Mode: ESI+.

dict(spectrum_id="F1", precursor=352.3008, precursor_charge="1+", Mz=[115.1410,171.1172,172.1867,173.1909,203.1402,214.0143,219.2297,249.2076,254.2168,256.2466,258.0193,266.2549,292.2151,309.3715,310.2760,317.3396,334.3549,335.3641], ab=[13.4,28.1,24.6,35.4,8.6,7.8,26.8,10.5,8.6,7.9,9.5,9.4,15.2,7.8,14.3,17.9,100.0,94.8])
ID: Fragments with one fitting formula: 173.1909 C11H25O+, 171.1172 C13H15+. Elutes at 915 s.

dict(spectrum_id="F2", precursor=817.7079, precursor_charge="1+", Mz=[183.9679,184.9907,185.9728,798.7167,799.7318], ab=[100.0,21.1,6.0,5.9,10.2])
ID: Ion formula probably C47H96N2O6P+. What was isolated is the M+2 isotope of that ion. Elutes at 1432 s.

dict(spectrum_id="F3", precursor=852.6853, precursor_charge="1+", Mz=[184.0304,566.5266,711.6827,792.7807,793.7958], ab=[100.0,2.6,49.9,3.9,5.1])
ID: A weak lead: PC O-42:4, C50H94NO7P, [M+H]+. Elutes at 1456 s.

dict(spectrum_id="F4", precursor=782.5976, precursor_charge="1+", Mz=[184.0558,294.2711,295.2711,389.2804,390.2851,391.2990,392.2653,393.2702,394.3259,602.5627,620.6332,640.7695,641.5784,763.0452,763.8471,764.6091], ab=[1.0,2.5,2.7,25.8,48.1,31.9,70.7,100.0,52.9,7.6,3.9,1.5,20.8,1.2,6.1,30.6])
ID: Ion formula probably C45H83NO7P+. What was isolated is the M+2 isotope of that ion. Elutes at 1384 s.

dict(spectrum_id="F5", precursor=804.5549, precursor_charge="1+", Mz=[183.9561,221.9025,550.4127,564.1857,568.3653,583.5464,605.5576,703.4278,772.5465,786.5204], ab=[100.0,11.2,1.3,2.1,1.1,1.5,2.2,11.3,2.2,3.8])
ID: Ion formula probably C46H79NO8P+. Elutes at 1015 s.

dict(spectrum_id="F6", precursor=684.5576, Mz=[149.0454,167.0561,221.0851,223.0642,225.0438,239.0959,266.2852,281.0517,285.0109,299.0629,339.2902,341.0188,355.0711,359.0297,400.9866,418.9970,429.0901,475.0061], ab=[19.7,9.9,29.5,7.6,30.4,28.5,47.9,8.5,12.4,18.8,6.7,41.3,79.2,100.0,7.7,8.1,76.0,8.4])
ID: Likely siloxane background ion. Elutes at 1327 s.

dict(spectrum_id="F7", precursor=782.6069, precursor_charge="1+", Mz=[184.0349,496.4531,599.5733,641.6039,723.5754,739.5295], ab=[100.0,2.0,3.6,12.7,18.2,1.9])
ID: Ion formula probably C45H85NO7P+. Elutes at 1282 s.

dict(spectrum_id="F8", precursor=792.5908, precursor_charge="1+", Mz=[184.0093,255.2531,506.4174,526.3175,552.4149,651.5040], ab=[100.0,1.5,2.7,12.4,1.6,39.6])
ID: Ion formula probably C46H83NO7P+. This scan alone may not settle the call. Much of the strong signal is not assigned to this ion. Elutes at 1220 s.

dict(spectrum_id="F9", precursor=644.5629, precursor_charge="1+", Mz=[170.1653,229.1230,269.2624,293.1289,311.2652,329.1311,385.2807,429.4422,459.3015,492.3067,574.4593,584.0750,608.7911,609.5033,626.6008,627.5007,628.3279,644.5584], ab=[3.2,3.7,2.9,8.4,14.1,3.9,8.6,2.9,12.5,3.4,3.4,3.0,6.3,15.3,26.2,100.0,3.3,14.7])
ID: The ion is C41H74NO4+. This ion alone may not settle the call. Much of the strong signal is not assigned to this ion. Elutes at 1393 s.

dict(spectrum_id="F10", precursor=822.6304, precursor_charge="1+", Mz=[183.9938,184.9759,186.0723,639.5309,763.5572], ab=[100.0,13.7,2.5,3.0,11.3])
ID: Ion formula probably C48H87NO7P+. What was isolated is the M+2 isotope of that ion. Elutes at 1305 s.

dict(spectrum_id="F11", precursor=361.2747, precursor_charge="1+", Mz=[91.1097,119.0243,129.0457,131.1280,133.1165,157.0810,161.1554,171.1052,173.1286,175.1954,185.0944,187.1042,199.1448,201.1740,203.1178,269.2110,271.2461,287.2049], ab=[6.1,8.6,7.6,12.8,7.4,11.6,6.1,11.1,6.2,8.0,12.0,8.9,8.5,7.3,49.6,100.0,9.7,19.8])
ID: Ion formula probably C23H37O3+. Elutes at 1464 s.

dict(spectrum_id="F12", precursor=235.2384, precursor_charge="1+", Mz=[93.8757,97.0469,118.0872,118.1229,132.1388,148.0139,149.0567,178.8136,184.0728,185.0207,190.0887,193.1744,209.1099,211.7915], ab=[1.7,1.8,2.0,100.0,6.7,1.7,1.7,1.5,1.6,1.7,1.6,1.7,1.9,1.9], ann=["","","","C6H16NO+","C7H18NO+","","","","","","","","",""])
ID: Ion formula probably C12H31N2O2+. This scan alone may not settle the call. Elutes at 1496 s.

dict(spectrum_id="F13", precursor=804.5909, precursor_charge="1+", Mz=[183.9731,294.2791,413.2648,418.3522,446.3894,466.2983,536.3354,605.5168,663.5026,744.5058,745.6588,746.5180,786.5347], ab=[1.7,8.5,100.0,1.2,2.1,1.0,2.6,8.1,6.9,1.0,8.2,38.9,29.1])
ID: The ion is C47H83NO7P+. This scan alone may not settle the call. Elutes at 1358 s.

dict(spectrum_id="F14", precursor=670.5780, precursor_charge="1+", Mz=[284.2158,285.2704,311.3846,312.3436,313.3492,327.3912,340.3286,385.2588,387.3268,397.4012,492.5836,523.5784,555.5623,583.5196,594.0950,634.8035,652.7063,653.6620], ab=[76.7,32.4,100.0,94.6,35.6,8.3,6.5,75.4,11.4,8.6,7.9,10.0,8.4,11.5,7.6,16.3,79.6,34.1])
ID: Ion formula probably C43H76NO4+. This scan alone may not settle the call. Elutes at 1446 s.

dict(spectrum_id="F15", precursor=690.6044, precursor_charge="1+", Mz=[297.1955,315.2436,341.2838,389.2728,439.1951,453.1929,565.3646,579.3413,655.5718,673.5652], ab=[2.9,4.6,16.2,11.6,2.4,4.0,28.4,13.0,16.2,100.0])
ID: Ion formula probably C43H80NO5+. Elutes at 1457 s.

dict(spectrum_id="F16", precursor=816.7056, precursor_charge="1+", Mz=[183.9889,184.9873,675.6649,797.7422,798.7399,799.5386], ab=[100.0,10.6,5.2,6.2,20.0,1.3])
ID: Ion formula probably C47H96N2O6P+. What was isolated is the M+1 isotope of that ion. Elutes at 1492 s.

dict(spectrum_id="F17", precursor=627.5360, precursor_charge="1+", Mz=[91.0544,93.0701,95.0857,97.1014,105.0701,107.0857,109.1014,117.0702,119.0858,121.1015,123.1171,131.0858,133.1015,147.1173,203.1801,341.3060,395.3167,627.5363], ab=[24.2,17.4,46.0,14.7,21.2,11.1,25.5,9.0,30.4,11.9,15.0,10.6,23.5,10.6,24.6,100.0,11.8,37.5], ann=["C7H7+","C7H9+","C7H11+","C7H13+","C8H9+","C8H11+","C8H13+","C9H9+","C9H11+","C9H13+","C9H15+","C10H11+","C10H13+","C11H15+","C15H23+","C21H41O3+","C24H43O4+","precursor"])
ID: Ion formula probably C41H71O4+. Elutes at 1081 s.

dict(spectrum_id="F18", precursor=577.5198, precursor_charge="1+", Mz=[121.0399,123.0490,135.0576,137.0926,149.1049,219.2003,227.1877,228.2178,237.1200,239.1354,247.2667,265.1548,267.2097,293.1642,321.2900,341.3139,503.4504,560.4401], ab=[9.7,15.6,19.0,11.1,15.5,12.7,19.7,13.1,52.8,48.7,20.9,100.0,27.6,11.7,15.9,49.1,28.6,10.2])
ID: The ion is C37H69O4+. This scan alone may not settle the call. Much of the strong signal is not assigned to this ion. Elutes at 949 s.

dict(spectrum_id="F19", precursor=780.5903, precursor_charge="1+", Mz=[294.3071,364.2655,389.2831,390.2936,392.2230,392.8263,420.3388,492.3122,512.3035,639.5800,762.5621], ab=[2.5,1.4,44.2,1.1,100.0,4.4,1.0,1.0,1.1,2.7,12.7], ann=["","","C21H42O4P+","","C25H30NO3+","","","","","",""])
ID: Ion formula probably C45H83NO7P+. This scan alone may not settle the call. Elutes at 1389 s.

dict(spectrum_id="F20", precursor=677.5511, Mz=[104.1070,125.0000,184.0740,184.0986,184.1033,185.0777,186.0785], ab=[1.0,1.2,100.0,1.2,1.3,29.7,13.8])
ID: Likely inorganic or metal-containing ion. This scan alone may not settle the call. Elutes at 988 s.

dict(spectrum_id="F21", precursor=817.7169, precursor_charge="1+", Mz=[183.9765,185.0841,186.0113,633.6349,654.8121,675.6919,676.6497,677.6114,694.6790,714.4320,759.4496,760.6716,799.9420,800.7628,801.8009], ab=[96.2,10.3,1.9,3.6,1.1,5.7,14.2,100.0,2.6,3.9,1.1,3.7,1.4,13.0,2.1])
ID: Likely formula C47H97N2O6P ([M+H]+, ion C47H98N2O6P+). This scan alone may not settle the call. Elutes at 1499 s.

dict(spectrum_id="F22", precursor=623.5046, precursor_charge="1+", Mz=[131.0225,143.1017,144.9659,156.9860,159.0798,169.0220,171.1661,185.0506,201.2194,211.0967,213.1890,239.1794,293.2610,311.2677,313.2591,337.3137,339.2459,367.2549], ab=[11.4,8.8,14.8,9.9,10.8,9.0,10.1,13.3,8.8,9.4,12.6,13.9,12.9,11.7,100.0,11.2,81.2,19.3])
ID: The ion is C41H67O4+. This scan alone may not settle the call. Much of the strong signal is not assigned to this ion. Elutes at 901 s.

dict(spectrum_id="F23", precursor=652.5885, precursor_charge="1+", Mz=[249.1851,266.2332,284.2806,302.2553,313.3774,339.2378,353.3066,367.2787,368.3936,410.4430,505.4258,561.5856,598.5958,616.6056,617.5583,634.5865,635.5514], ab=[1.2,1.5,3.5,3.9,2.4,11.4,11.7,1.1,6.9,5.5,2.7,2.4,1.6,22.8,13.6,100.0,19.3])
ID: Ion formula probably C40H78NO5+. Elutes at 1447 s.

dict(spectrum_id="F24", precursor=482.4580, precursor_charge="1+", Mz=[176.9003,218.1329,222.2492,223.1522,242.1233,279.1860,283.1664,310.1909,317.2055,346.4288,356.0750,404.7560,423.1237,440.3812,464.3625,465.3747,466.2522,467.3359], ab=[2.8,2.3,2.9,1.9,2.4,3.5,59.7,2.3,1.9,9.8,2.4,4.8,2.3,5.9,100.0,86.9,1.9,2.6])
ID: Ion formula probably C30H60NO3+. This ion alone may not settle the call. Much of the strong signal is not assigned to this ion. Elutes at 1016 s.

dict(spectrum_id="F25", precursor=876.5612, precursor_charge="1+", Mz=[300.9876,353.2540,391.3879,611.6187,649.5922,693.6953,712.3317,731.5569,789.7100,790.6642,794.5901,816.6750,817.5586,832.8219,838.6932,844.6146,859.7430,867.7650], ab=[4.4,3.1,3.5,7.5,5.6,12.1,2.8,6.5,7.9,4.8,3.3,37.5,100.0,3.8,4.1,4.6,13.6,10.8], ann=["","","","","","","","","","","","","C44H82O11P+ (CHNO2 lost)","","","","",""])
ID: A weak lead: PI 36:4, C45H79O13P, [M+NH4]+. Elutes at 918 s.

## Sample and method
Source: Homo sapiens
Mass spectrometer: LTQ Orbitrap Velos
Strain: HEK293T-ACE2
Material: cells
Treatment: mock infection
Data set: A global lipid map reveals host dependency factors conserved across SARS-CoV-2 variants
